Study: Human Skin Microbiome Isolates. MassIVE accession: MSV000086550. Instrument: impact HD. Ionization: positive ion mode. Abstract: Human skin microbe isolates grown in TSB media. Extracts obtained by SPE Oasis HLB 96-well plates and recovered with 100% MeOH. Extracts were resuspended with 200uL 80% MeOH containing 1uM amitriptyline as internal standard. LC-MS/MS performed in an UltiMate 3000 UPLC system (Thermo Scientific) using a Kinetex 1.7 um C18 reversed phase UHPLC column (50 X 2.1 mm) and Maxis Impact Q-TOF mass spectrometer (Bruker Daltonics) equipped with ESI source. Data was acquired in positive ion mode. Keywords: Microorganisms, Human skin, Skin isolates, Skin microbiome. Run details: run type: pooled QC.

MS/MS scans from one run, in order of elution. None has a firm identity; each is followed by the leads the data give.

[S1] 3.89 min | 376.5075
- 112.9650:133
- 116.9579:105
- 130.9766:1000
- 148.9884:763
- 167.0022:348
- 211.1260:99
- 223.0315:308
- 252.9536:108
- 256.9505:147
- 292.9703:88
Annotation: Likely inorganic or metal-containing ion. Estimated probability 0.80.

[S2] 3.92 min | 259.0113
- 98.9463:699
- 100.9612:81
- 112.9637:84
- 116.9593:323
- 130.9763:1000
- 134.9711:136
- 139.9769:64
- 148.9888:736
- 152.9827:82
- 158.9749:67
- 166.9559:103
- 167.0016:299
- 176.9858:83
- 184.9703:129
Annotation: Likely inorganic or metal-containing ion. Estimated probability 0.80.

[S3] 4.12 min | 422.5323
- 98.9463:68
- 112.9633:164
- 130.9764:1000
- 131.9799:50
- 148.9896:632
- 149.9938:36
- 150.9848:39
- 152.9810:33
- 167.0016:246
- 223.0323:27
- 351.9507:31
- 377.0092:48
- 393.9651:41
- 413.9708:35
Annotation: Likely inorganic or metal-containing ion. Estimated probability 0.80.

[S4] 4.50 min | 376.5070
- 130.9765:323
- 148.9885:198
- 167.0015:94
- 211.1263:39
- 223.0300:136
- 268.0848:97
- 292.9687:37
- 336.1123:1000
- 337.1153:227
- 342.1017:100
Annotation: Likely inorganic or metal-containing ion. A better scan would help confirm this. Estimated probability 0.78.

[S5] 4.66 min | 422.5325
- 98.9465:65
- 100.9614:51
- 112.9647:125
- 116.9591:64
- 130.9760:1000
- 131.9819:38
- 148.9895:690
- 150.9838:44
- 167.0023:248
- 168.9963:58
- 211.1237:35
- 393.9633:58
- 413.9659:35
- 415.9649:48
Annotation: Likely inorganic or metal-containing ion. Estimated probability 0.80.

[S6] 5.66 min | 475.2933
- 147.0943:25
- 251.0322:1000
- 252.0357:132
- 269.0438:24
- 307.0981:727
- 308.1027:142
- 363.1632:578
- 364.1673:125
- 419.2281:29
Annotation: Best ion formula, uncertain: C26H35N8O+. This ion alone may not settle the call. Much of the strong signal is not assigned to this ion.

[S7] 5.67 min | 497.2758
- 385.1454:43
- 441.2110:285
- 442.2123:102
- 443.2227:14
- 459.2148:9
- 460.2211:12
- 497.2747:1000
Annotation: Best ion formula, uncertain: C26H34N8NaO+. A better scan would help confirm this. Estimated probability 0.78.
Peaks: m/z 441.2110 C22H26N8NaO+ (C4H8 lost) | m/z 497.2747 C26H34N8NaO+ precursor

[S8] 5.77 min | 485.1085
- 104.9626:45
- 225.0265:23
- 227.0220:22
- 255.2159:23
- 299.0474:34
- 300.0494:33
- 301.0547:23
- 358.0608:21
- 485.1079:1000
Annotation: Likely siloxane background ion. A better scan would help confirm this. Estimated probability 0.93.

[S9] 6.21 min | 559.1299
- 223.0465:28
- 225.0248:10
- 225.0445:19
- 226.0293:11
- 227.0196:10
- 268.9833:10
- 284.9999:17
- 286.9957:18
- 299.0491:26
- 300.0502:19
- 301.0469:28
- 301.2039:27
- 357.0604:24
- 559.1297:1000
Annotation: Best ion formula, uncertain: C26H25ClN6NaO3S+. A better scan would help confirm this. Estimated probability 0.69.
Structure candidates for C26H25ClN6O3S [M+Na]+, most likely first: N#CCCN(C1CCCC1)S(=O)(=O)c1ccc(Nc2ncc3c(n2)-c2ccc(Cl)cc2NC(=O)C3)cc1 (8%) | [C-]#[N+]CCN(C1CCCC1)S(=O)(=O)c1ccc(Nc2ncc3c(n2)-c2ccc(Cl)cc2NC(=O)C3)cc1 (3%) | something else (89%)
Peaks: m/z 223.0465 C6H9ClN6Na+ | m/z 225.0248 C10H10ClN2S+ | m/z 559.1297 C26H25ClN6NaO3S+ precursor

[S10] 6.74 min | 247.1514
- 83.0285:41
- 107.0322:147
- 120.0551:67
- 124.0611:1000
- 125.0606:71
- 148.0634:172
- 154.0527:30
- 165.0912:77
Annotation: No confident match or formula.

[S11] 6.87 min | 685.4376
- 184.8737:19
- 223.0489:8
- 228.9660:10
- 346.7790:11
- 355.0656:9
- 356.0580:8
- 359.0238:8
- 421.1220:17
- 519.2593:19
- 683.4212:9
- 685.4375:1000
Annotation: Composition C42H63NaO4P+; not identified further. This ion alone may not settle the call.

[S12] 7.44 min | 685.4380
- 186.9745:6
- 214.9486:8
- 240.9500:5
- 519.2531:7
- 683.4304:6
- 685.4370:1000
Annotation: Best ion formula, uncertain: C42H63NaO4P+. This ion alone may not settle the call.

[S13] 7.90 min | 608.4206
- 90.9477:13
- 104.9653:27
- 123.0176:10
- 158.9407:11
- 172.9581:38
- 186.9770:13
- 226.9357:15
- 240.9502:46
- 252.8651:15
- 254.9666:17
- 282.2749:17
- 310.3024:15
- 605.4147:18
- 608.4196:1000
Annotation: Best ion formula, uncertain: C31H64NO6P2+. A better scan would help confirm this.

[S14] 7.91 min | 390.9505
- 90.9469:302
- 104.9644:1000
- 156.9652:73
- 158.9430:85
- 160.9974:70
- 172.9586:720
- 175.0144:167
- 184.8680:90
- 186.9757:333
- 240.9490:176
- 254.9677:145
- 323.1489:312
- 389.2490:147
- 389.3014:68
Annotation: Likely inorganic or metal-containing ion. Estimated probability 0.80.

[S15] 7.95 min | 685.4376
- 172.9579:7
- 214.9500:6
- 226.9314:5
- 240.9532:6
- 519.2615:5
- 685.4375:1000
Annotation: Composition C42H63NaO4P+; not identified further. This ion alone may not settle the call.

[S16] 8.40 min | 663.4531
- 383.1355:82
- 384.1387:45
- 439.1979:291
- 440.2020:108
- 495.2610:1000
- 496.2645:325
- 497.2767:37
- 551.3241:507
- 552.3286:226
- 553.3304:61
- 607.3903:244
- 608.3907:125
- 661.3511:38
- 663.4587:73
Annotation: Best ion formula, uncertain: C42H64O4P+. A better scan would help confirm this.

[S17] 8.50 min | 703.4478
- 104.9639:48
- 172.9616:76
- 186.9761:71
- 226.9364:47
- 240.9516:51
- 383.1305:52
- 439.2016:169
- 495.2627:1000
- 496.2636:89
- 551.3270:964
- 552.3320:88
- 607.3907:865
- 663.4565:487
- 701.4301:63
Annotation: Best ion formula, uncertain: C42H65NaO5P+. Estimated probability 0.87.
Peaks: m/z 172.9616 C3H3NaO5P+ | m/z 186.9761 C4H5NaO5P+ | m/z 439.2016 C24H33NaO4P+ | m/z 495.2627 C28H41NaO4P+

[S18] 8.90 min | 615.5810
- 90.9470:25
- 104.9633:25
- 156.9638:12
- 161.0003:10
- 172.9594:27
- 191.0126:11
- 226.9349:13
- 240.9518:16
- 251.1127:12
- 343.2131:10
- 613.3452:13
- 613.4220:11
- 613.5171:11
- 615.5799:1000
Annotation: Likely inorganic or metal-containing ion. Estimated probability 0.80.

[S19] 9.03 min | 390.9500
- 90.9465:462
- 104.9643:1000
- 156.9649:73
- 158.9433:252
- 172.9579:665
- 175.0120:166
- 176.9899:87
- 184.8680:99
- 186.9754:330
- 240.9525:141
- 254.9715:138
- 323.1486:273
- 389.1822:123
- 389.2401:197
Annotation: Likely inorganic or metal-containing ion. Estimated probability 0.80.

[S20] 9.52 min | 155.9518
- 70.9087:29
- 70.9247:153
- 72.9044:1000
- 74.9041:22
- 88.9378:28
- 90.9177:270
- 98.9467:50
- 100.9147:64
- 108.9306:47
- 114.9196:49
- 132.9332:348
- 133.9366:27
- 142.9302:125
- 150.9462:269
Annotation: Likely inorganic or metal-containing ion. Estimated probability 0.80.

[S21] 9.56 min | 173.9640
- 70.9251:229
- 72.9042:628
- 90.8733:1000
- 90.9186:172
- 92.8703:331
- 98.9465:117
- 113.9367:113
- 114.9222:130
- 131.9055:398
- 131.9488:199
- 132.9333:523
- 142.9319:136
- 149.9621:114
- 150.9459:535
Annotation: Likely inorganic or metal-containing ion. Estimated probability 0.80.

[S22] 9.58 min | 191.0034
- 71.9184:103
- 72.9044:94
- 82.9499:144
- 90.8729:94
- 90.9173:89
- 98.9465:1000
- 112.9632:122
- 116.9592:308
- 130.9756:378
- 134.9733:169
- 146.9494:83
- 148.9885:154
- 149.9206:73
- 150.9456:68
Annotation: Likely inorganic or metal-containing ion. Estimated probability 0.80.

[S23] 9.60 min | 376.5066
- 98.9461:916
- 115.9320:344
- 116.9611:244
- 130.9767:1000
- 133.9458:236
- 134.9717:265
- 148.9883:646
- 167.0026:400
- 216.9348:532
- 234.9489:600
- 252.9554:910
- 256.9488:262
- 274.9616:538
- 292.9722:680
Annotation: Likely inorganic or metal-containing ion. Estimated probability 0.80.

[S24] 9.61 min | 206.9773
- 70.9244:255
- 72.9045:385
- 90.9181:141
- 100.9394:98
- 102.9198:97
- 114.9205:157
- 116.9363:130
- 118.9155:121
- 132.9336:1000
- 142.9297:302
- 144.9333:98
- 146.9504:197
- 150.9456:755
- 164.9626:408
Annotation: Likely inorganic or metal-containing ion. Estimated probability 0.80.

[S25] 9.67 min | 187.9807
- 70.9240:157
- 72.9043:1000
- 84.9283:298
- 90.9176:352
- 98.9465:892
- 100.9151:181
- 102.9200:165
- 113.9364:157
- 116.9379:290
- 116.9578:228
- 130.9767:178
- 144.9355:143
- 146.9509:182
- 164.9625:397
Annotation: Likely inorganic or metal-containing ion. Estimated probability 0.80.

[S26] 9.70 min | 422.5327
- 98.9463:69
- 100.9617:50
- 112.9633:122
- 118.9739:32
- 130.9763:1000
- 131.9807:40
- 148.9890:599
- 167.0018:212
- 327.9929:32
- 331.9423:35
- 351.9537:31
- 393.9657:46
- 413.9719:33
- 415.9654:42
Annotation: Likely inorganic or metal-containing ion. Estimated probability 0.80.

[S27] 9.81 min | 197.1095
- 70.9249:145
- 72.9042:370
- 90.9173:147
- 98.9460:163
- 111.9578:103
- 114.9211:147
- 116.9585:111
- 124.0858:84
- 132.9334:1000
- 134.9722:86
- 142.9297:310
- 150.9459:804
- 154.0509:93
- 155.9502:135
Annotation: Likely inorganic or metal-containing ion. A better scan would help confirm this. Estimated probability 0.78.
